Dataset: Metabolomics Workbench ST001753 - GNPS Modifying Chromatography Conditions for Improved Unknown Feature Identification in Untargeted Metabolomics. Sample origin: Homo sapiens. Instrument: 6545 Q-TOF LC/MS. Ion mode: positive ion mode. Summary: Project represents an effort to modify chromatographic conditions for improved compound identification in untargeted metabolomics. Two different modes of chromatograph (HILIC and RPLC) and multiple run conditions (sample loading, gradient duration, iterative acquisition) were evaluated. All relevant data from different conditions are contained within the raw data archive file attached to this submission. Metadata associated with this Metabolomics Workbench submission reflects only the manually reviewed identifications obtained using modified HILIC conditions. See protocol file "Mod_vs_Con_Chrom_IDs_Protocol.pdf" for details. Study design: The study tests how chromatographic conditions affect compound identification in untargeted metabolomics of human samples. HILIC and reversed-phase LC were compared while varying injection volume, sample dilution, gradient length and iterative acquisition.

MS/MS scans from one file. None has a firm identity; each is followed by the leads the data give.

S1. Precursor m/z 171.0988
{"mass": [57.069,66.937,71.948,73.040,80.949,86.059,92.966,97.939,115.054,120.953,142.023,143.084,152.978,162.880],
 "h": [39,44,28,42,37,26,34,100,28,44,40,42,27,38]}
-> No annotation.

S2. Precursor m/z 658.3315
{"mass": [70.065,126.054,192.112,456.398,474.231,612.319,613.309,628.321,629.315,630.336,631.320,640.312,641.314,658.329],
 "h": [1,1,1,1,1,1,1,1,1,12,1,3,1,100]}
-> Mass differences fit CO to 630.336. By mass alone: 70.065 C4H8N+.

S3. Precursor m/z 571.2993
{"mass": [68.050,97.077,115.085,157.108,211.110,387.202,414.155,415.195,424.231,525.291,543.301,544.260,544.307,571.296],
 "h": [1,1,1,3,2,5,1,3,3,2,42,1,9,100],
 "assignment": ["","","","C6H13N4O+","","C20H27N4O4+ loss of C7H12N4O2","","","","C26H37N8O4+ loss of CH2O2","C26H39N8O5+ loss of CO","","","C27H39N8O6+ precursor"]}
-> Tentative composition C27H39N8O6+. Class: Carboxylic acids and derivatives. (p = 0.76).
Chance of each structure for C27H38N8O6 [M+H]+: 0.05 N=C(N)NCCCC1NC(=O)C2CCCN2C(=O)CNC(=O)C2CC(O)CN2C(=O)C(Cc2ccccc2)NC1=O (in silico); 0.05 N=C(N)NCCCC1NC(=O)C2CCCN2C(=O)C(Cc2ccc(O)cc2)NC(=O)CNC(=O)C2CCCN2C1=O (in silico); 0.90 something else

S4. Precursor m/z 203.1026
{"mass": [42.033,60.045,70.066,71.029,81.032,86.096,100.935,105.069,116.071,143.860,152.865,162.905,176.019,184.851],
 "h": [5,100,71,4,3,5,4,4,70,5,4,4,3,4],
 "assignment": ["C2H4N+ loss of C6H11NO4","C2H6NO+ loss of C6H9NO3","","","","C5H12N+ loss of C3H3NO4","","","C5H10NO2+ loss of C3H5NO2","","","","",""]}
-> Tentative composition C8H15N2O4+. This spectrum alone may not be enough to confirm it. (p = 0.74).
Chance of each structure for C8H14N2O4 [M+H]+: 0.44 Ser-Pro, NC(CO)C(=O)N1CCCC1C(=O)O; 0.56 something else

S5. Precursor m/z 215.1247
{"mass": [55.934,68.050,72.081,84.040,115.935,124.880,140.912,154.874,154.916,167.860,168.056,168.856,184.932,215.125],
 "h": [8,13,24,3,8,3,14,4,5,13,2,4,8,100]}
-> No confident match or formula.

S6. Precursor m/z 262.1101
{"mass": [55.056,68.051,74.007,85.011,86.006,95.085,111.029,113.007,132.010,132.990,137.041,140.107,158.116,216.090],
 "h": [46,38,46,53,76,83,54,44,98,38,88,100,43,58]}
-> By mass alone: 140.107 C8H14NO+, 95.085 C7H11+.

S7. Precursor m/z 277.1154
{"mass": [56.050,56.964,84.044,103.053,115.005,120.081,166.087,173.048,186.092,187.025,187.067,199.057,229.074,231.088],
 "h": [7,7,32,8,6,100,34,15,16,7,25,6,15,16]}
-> By mass alone: 120.081 C8H10N+, 84.044 C4H6NO+, 56.050 C3H6N+.

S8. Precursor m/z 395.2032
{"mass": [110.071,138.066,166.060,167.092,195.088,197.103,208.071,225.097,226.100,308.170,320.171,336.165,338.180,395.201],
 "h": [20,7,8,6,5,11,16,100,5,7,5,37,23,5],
 "assignment": ["C5H8N3+","C6H8N3O+","C7H8N3O2+","","","C8H13N4O2+ loss of C9H14N2O3","C9H10N3O3+ loss of C8H17N3O2","C9H13N4O3+ loss of C8H14N2O2","","C14H22N5O3+ loss of C3H5NO2","C15H22N5O3+ loss of C2H5NO2","C15H22N5O4+ loss of C2H5NO","C15H24N5O4+ loss of C2H3NO","C17H27N6O5+ precursor"]}
-> Ion C17H27N6O5+, likely [M+H]+ of C17H26N6O5; structure open. (p = 0.75)

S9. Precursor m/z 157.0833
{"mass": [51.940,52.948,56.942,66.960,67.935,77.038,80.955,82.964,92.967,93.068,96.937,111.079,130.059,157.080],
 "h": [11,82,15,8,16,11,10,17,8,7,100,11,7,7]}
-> Likely inorganic or metal-containing ion. (p = 0.80)

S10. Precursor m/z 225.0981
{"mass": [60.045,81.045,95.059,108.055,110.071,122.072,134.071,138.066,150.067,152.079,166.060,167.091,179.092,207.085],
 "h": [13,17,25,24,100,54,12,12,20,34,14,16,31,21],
 "assignment": ["","C4H5N2+ loss of C5H8N2O3","C5H7N2+ loss of C4H6N2O3","C5H6N3+ loss of C4H7NO3","C5H8N3+ loss of C4H5NO3","C6H8N3+ loss of C3H5NO3","C7H8N3+ loss of C2H5NO3","C6H8N3O+ loss of C3H5NO2","C7H8N3O+ loss of C2H5NO2","","C7H8N3O2+ loss of C2H5NO","","C8H11N4O+ loss of CH2O2",""]}
-> Ion C9H13N4O3+, likely [M+H]+ of C9H12N4O3; structure open. Class: Carboxylic acids and derivatives. (p = 0.90).
Chance of each structure for C9H12N4O3 [M+H]+: 0.13 O=C1NC(Cc2cnc[nH]2)C(=O)NC1CO (in silico); 0.87 something else

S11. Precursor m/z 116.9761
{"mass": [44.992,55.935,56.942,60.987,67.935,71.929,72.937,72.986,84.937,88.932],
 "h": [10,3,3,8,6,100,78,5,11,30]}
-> Likely inorganic or metal-containing ion. (p = 0.80)

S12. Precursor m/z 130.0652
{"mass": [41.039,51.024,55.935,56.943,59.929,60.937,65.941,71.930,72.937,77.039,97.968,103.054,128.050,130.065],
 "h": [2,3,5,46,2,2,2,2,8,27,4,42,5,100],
 "assignment": ["C3H5+ loss of C6H3N","C4H3+ loss of C5H5N","","","","","","","","C6H5+ loss of C3H3N","","C8H7+ loss of HCN","","C9H8N+ precursor"]}
-> The ion is C9H8N+. (p = 1.00)

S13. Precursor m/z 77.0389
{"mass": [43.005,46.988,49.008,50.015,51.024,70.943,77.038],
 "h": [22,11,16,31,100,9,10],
 "assignment": ["","","C4H+ loss of C2H4","C4H2+•","C4H3+ loss of C2H2","","C6H5+ precursor"]}
-> Tentative composition C6H5+. (p = 0.81)

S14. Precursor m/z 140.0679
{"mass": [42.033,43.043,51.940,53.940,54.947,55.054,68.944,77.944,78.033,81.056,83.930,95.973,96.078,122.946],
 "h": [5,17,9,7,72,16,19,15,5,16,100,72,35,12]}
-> Mass differences fit CO2 to 96.078. By mass alone: 55.054 C4H7+.

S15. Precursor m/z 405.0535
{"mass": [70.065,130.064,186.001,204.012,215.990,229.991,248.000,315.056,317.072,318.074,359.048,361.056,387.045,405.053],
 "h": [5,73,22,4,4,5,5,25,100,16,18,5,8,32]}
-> Tentative formulas, best first: C13H17N4O7S2+, score 0.37. Mass differences fit CH2O2 to 359.048. By mass alone: 130.064 C9H8N+, 70.065 C4H8N+.

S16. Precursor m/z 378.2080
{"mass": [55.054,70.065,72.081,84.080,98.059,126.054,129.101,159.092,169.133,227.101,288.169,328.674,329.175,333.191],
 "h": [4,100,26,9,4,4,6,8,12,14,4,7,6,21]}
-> By mass alone: 159.092 C10H11N2+, 84.080 C5H10N+, 72.081 C4H10N+, 70.065 C4H8N+.

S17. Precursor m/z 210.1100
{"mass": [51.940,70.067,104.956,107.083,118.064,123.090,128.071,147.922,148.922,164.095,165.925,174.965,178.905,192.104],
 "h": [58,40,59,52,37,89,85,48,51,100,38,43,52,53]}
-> By mass alone: 128.071 C6H10NO2+.

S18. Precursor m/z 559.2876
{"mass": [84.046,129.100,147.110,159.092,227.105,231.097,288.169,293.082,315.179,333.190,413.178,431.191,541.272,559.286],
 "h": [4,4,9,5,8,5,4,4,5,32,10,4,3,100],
 "assignment": ["","","","C10H11N2+","C13H13N3O+•","","","","C16H27O6+","","C16H25N6O7+ loss of C11H14","C21H27N4O6+ loss of C6H12N2O","","C27H39N6O7+ precursor"]}
-> Ion C27H39N6O7+, likely [M+H]+ of C27H38N6O7; structure open. Class: Polypeptides. (p = 0.71).
Chance of each structure for C27H38N6O7 [M+H]+: 0.11 NCCCCC(NC(=O)C(Cc1c[nH]c2ccccc12)NC(=O)C(CCC(=O)O)NC(=O)C1CCCN1)C(=O)O (in silico); 0.03 NCCCCC(NC(=O)C(CCC(=O)O)NC(=O)C1CCCN1)C(=O)NC(Cc1c[nH]c2ccccc12)C(=O)O (in silico); 0.86 something else

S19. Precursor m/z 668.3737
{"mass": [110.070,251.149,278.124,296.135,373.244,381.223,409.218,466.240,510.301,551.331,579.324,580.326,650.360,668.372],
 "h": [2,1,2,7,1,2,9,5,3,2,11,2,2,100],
 "assignment": ["C5H8N3+","","","","","","","C20H32N7O6+","C23H40N7O6+ loss of C6H10N2O3","","C26H43N8O7+ loss of C3H7NO2","","C29H48N9O8+ loss of H2O","C29H50N9O9+ precursor"]}
-> Ion C29H50N9O9+, likely [M+H]+ of C29H49N9O9; structure open. Class: Polypeptides. (p = 0.87)

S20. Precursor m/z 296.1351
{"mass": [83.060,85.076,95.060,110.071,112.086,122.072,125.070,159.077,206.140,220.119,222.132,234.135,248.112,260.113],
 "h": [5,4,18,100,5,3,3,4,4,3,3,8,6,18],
 "assignment": ["C4H7N2+","C4H9N2+","C5H7N2+","C5H8N3+ loss of C7H10N2O4","C5H10N3+ loss of C7H8N2O4","","","C6H11N2O3+ loss of C6H7N3O","C10H16N5+ loss of C2H2O4","","","C11H16N5O+ loss of CH2O3","","C12H14N5O2+ loss of 2 H2O"]}
-> Tentative composition C12H18N5O4+. (p = 0.78)

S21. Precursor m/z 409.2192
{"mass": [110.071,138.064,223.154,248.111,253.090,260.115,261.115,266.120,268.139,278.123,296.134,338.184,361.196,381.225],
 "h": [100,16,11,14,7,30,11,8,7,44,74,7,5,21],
 "assignment": ["C5H8N3+","","","","","C14H16N2O3+•","","","","C12H16N5O3+ loss of C6H13NO2","C12H18N5O4+ loss of C6H11NO","","C17H25N6O3+ loss of CH4O2","C17H29N6O4+ loss of CO"]}
-> Tentative composition C18H29N6O5+. (p = 0.62)

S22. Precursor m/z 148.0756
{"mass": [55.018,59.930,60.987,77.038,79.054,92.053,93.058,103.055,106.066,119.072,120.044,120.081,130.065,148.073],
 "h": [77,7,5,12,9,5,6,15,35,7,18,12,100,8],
 "assignment": ["C3H3O+ loss of C6H7N","","","C6H5+ loss of C3H5NO","C6H7+ loss of C3H3NO","","","C8H7+ loss of CH3NO","C7H8N+ loss of C2H2O","","C7H6NO+ loss of C2H4","C8H10N+ loss of CO","C9H8N+ loss of H2O",""]}
-> Ion C9H10NO+, likely [M+H]+ of C9H9NO; structure open. (p = 0.72)

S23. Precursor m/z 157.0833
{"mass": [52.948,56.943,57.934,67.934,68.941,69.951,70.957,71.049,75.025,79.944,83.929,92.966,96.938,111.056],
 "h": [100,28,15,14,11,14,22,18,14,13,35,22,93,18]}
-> Not annotated.

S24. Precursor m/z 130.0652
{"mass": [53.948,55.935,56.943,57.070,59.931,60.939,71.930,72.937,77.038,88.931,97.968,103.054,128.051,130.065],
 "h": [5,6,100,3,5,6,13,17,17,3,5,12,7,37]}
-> Tentative composition C9H8N+. This spectrum alone may not be enough to confirm it. Much of the strong signal is not assigned to this ion.

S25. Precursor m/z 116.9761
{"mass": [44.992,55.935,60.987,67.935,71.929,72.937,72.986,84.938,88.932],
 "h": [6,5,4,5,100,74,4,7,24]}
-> Likely inorganic or metal-containing ion. (p = 0.80)

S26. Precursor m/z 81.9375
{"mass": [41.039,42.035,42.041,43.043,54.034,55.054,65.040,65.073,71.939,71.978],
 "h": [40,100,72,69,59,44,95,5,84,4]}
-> Unknown.

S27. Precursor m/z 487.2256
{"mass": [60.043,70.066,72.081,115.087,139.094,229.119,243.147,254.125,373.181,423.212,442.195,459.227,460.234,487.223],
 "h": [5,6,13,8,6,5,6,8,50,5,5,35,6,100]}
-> By mass alone: 115.087 C5H11N2O+, 72.081 C4H10N+.

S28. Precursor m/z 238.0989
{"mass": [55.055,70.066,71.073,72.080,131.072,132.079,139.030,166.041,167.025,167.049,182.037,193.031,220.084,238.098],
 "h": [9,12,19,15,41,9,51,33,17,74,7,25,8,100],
 "assignment": ["C4H7+ loss of C9H10ClNO","","","C4H10N+ loss of C9H7ClO","C9H9N+•","","C8H8Cl+ loss of C5H9NO","C9H9ClN+ loss of C4H8O","C9H8ClO+ loss of C4H9N","C9H10ClN+•","C9H9ClNO+ loss of C4H8","","","C13H17ClNO+ precursor"]}
-> [M+H-H2O]+ of C13H18ClNO2; best candidate, uncertain: Radafaxine, CC1NC(C)(C)COC1(O)c1cccc(Cl)c1. Class: Oxazinanes. (p = 0.65).
Chance of each structure for C13H18ClNO2 [M+H-H2O]+: 0.65 Radafaxine, CC1NC(C)(C)COC1(O)c1cccc(Cl)c1; 0.23 hydroxybupropion, CC(NC(C)(C)CO)C(=O)c1cccc(Cl)c1; 0.12 something else

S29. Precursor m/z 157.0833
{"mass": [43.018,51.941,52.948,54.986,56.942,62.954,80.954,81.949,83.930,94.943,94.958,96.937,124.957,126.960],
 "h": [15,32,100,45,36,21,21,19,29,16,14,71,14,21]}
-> Unassigned.
